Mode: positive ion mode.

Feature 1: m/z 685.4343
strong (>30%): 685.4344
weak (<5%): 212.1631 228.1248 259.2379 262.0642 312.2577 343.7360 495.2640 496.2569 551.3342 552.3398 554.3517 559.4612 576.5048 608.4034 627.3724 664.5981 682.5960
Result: Best ion formula, uncertain: C42H63NaO4P+. Another ion of the same compound would help confirm this. Eluted at 11.3 min.

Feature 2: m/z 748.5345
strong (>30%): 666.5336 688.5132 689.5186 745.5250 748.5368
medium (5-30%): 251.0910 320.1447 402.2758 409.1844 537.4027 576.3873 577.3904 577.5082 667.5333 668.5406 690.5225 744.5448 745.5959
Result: Best ion formula, uncertain: C41H75NNaO9+. Another ion of the same compound would help confirm this. Eluted at 10.5 min.

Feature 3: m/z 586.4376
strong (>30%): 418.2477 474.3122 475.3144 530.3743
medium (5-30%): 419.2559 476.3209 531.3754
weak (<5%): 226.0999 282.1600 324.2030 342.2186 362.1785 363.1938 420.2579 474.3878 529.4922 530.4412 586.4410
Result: Likely formula C36H60NO3P ([M+H]+, ion C36H61NO3P+). Class: Benzene and substituted derivatives. This scan alone may not settle the call. Eluted at 10.7 min.
Ranked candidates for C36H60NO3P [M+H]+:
CCCCN(CCCC)P(=O)(Oc1ccc(C(C)(C)C)cc1C(C)(C)C)Oc1ccc(C(C)(C)C)cc1C(C)(C)C (in silico): 9%
CC(C)(C)c1cc(C(C)(C)C)c(OP(N)(=O)Oc2c(C(C)(C)C)cc(C(C)(C)C)cc2C(C)(C)C)c(C(C)(C)C)c1 (in silico): 3%
something else: 88%
Peak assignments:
586.4410 precursor
530.3743 C32H53NO3P+ loss of C4H8
474.3122 C28H45NO3P+

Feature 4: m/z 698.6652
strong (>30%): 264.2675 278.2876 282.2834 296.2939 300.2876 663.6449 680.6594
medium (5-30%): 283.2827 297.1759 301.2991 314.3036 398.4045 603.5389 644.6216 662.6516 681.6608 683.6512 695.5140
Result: Best ion formula, uncertain: C43H88NO5+. Eluted at 10.2 min.

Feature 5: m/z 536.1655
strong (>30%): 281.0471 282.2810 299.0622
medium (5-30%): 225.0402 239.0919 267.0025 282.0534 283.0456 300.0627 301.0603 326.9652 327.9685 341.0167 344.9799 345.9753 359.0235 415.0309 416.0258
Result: Reads as siloxane background ion. Eluted at 10.6 min.

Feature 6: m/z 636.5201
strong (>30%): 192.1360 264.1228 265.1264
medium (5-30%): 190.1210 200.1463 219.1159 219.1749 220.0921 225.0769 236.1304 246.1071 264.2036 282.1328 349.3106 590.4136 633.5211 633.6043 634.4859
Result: Best ion formula, uncertain: C38H70NO6+. This scan alone may not settle the call. Eluted at 10.5 min.
Peak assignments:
349.3106 C23H41O2+
282.1328 C14H20NO5+
264.1228 C14H18NO4+
219.1749 C15H23O+
219.1159 C17H15+

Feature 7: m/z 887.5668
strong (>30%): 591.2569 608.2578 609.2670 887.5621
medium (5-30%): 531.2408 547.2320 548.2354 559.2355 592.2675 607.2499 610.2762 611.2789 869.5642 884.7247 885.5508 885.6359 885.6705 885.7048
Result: Likely formula C55H74N4O6 ([M+H]+, ion C55H75N4O6+). Class: Tetrapyrroles and derivatives. Eluted at 11.9 min.
Ranked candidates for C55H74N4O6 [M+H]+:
Bacteriochlorophyll B, CC=C1c2cc3[nH]c4c(c3C)C(=O)C(C(=O)OC)c4c3nc(cc4[nH]c(cc(n2)C1C)c(C(C)=O)c4C)C(C)C3CCC(=O)OCC=C(C)CCCC(C)CCCC(C)CCCC(C)C: 20%
C=Cc1c2[nH]c(c1C)C=C1NC(=C3c4[nH]c(c(C)c4C(=O)C3C(=O)OC)C=c3[nH]c(c(C=O)c3CC)=C2)C(CCC(=O)OCC=C(C)CCCC(C)CCCC(C)CCCC(C)C)C1C: 7%
something else: 73%
Peak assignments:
887.5621 precursor
610.2762 C35H38N4O6+•
592.2675 C37H38NO6+
591.2569 C35H35N4O5+
559.2355 C34H31N4O4+
547.2320 C33H31N4O4+

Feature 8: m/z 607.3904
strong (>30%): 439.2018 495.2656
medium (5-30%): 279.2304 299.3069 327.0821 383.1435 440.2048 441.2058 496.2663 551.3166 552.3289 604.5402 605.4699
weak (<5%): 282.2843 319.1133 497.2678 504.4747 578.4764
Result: Best ion formula, uncertain: C38H56O4P+. This scan alone may not settle the call. Eluted at 10.6 min.
Peak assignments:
495.2656 C30H40O4P+
439.2018 C26H32O4P+

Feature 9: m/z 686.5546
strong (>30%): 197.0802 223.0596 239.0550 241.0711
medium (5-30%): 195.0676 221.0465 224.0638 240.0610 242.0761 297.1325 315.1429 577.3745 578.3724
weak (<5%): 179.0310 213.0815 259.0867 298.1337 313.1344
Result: Best ion formula, uncertain: C39H76NO8+. This scan alone may not settle the call. Eluted at 10.9 min.
Peak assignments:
315.1429 C15H23O7+
297.1325 C15H21O6+
241.0711 C11H13O6+
239.0550 C11H11O6+
223.0596 C11H11O5+
197.0802 C10H13O4+
195.0676 C13H9NO+•

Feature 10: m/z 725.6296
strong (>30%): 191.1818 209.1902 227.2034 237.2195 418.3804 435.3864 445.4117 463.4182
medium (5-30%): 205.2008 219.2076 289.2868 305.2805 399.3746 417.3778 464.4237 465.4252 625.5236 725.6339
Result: No formula scored well. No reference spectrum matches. Eluted at 11.1 min.

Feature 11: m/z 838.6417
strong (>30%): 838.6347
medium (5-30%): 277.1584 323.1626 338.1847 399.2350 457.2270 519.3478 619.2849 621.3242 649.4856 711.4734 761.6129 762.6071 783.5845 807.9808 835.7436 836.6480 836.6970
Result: A weak lead: HexCer 40:1;O4, C46H89NO10, [M+Na]+. Another ion of the same compound would help confirm this. Eluted at 10.8 min.
Peak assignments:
838.6347 precursor
762.6071 C42H84NO10+ loss of C4H5Na
761.6129 C43H85O10+ loss of C3H4NNa
649.4856 C35H69O10+
519.3478 C25H52NaO9+
399.2350 C19H36NaO7+
277.1584 C20H21O+

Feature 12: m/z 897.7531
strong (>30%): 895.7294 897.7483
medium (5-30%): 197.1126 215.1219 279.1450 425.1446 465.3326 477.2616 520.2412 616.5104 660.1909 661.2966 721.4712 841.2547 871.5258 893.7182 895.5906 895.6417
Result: Best ion formula, uncertain: C55H102NaO7+. This scan alone may not settle the call. Eluted at 11.8 min.

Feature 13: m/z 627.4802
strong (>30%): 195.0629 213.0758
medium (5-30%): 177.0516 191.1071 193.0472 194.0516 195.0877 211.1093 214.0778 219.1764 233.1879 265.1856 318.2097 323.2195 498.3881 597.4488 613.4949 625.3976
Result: Best ion formula, uncertain: C36H67O8+. Another ion of the same compound would help confirm this. Eluted at 10.3 min.

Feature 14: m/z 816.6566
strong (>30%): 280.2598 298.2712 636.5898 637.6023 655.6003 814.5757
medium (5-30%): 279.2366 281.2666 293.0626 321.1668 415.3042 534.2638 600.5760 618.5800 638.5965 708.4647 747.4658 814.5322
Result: Probably HexCer 40:1;O4, C46H89NO10, as [M+H]+. Eluted at 10.8 min.

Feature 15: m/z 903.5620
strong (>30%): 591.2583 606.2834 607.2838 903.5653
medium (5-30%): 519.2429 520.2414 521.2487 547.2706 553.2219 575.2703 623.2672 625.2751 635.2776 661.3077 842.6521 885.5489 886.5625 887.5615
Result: Likely formula C55H74N4O7 ([M+H]+, ion C55H75N4O7+). This scan alone may not settle the call. Eluted at 12.0 min.
Peak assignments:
903.5653 precursor
886.5625 C55H74N4O6+•
885.5489 C55H73N4O6+ loss of H2O
635.2776 C38H39N2O7+
625.2751 C36H39N3O7+•
606.2834 C38H40NO6+
591.2583 C35H35N4O5+
553.2219 C34H33O7+
520.2414 C29H34N3O6+

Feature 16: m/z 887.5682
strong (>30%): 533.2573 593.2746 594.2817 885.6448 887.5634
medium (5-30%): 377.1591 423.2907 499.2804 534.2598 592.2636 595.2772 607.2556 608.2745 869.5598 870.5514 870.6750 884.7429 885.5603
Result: Best ion formula, uncertain: C55H75N4O6+. Class: Tetrapyrroles and derivatives. Eluted at 11.1 min.
Peak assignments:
887.5634 precursor
869.5598 C55H73N4O5+ loss of H2O
608.2745 C36H38N3O6+
607.2556 C35H35N4O6+
594.2817 C37H40NO6+
593.2746 C35H37N4O5+
534.2598 C30H36N3O6+
533.2573 C35H35NO4+•
499.2804 C28H39N2O6+
423.2907 C28H39O3+
377.1591 C21H21N4O3+

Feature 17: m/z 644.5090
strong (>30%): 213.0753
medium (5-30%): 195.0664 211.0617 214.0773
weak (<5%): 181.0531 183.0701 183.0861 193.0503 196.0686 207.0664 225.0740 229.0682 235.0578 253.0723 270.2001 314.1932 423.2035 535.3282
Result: Best ion formula, uncertain: C36H70NO8+. This scan alone may not settle the call. Eluted at 10.3 min.
Peak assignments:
213.0753 C10H13O5+
193.0503 C10H9O4+

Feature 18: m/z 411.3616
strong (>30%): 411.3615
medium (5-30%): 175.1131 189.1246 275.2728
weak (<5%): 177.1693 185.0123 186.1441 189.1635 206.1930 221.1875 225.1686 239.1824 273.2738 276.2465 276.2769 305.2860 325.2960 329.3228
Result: Best ion formula, uncertain: C29H47O+. Eluted at 10.5 min.

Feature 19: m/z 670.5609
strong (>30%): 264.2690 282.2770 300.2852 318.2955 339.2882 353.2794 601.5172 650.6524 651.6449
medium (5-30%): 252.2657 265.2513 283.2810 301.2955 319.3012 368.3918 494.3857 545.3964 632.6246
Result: Best ion formula, uncertain: C39H76NO7+. Eluted at 10.5 min.

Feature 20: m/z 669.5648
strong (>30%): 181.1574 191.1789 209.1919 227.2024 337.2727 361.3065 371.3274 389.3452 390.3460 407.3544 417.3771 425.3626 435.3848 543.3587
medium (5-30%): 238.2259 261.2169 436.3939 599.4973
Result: Best ion formula, uncertain: C40H77O7+. This scan alone may not settle the call. Eluted at 10.1 min.

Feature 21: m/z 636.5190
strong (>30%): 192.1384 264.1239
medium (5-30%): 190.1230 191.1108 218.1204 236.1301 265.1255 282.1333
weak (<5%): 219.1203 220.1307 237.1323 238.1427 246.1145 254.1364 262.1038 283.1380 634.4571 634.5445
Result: Best ion formula, uncertain: C38H70NO6+. This scan alone may not settle the call. Eluted at 10.5 min.
Peak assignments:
282.1333 C14H20NO5+
264.1239 C14H18NO4+
192.1384 C12H18NO+
190.1230 C12H16NO+

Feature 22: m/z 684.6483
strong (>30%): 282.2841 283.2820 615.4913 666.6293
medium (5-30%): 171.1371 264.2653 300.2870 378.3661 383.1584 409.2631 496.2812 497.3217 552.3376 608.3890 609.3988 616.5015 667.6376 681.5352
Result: Best ion formula, uncertain: C42H86NO5+. Some main peaks are unassigned, so the spectrum may be mixed. Eluted at 11.6 min.

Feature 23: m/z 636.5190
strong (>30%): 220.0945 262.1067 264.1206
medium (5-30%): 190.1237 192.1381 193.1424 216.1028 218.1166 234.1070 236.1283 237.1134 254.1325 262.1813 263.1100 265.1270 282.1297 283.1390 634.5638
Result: Best ion formula, uncertain: C38H70NO6+. This scan alone may not settle the call. Eluted at 10.5 min.
Peak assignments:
262.1067 C14H16NO4+
236.1283 C13H18NO3+
218.1166 C13H16NO2+
193.1424 C9H21O4+
192.1381 C12H18NO+

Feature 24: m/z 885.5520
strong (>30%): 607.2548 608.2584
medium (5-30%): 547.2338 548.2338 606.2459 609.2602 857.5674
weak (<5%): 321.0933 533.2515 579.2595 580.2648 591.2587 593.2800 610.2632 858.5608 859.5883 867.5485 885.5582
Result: Likely formula C55H72N4O6 ([M+H]+, ion C55H73N4O6+). Class: Tetrapyrroles and derivatives. Eluted at 10.9 min.
Ranked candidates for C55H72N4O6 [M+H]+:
C=CC1=C(C)C2=NC1=CC1=NC(=C(CC)C1=CO)C=c1[nH]c3c(c1C)C(=O)C(C(=O)OC)C=3C1=NC(=C2)C(C)C1CCC(=O)OCC=C(C)CCCC(C)CCCC(C)CCCC(C)C: 30%
C=CC1=C(C)C2=NC1=CC1=NC(=CC3=NC4=C(C5=NC(=C2)C(C)C5CCC(=O)OCC=C(C)CCCC(C)CCCC(C)CCCC(C)C)C(O)(C(=O)OC)C(=O)C4=C3C)C(CC)=C1C: 7%
C=CC1=C2C=C3N=C(C=c4[nH]c5c(c4C)C(=O)C(C(=O)OC)C=5C4=NC(=CC(=N2)C1=CO)C(C)C4CCC(=O)OCC=C(C)CCCC(C)CCCC(C)CCCC(C)C)C(CC)=C3C: 4%
something else: 59%
Peak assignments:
885.5582 precursor
607.2548 C35H35N4O6+
547.2338 C33H31N4O4+

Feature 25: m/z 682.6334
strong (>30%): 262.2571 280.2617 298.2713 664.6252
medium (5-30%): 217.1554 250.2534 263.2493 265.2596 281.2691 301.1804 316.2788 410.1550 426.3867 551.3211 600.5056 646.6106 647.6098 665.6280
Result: The ion is C42H84NO5+. Eluted at 10.5 min.

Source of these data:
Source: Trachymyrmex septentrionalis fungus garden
Instrument: maXis
Sample: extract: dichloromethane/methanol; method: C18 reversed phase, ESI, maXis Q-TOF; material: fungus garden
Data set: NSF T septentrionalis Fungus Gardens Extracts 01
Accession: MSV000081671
